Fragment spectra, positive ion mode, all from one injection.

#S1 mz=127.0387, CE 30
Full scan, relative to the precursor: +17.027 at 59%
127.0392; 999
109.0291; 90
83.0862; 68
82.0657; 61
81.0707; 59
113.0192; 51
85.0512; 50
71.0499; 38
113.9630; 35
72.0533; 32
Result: Tentative composition C6H7O3+. It comes off at 327 s.

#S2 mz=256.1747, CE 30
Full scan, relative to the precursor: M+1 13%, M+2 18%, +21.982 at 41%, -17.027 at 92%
89.0606; 999 C4H9O2+
133.0866; 619 C6H13O3+
161.0967; 498
239.1493; 278 C10H23O6+ (loss of NH3)
57.0709; 148 C4H9+
70.9059; 135
95.0854; 127 C7H11+
58.0660; 125
140.1441; 118
121.1011; 108 C9H13+
177.1111; 93
83.0855; 89 C6H11+
162.1001; 84
110.0632; 70
210.8984; 68
222.9278; 65
Result: Tentatively pentaethylene glycol, OCCOCCOCCOCCOCCO (C10H22O6, [M+NH4]+). Class: Organooxygen compounds. Estimated probability 0.65. It comes off at 328 s.
Chance of each structure for C10H22O6 [M+NH4]+: pentaethylene glycol, OCCOCCOCCOCCOCCO 65% | other 35%

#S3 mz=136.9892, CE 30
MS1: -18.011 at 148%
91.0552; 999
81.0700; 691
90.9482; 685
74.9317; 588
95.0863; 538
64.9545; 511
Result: Probably not a sample metabolite as such: iron adduct ion, FeC2H9O3+. This scan alone may not settle the call. Estimated probability 0.95. It comes off at 328 s.

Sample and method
Species: Homo sapiens
Mass spectrometer: Agilent 6545 QTOF
Preparation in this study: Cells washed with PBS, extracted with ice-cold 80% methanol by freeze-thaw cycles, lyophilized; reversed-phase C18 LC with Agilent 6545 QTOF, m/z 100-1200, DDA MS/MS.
Strain: MDA-MB-231
Material: breast cancer cells
Extract: 80% methanol
Genotype: KDM2B knockdown (shKDM2B)
Sample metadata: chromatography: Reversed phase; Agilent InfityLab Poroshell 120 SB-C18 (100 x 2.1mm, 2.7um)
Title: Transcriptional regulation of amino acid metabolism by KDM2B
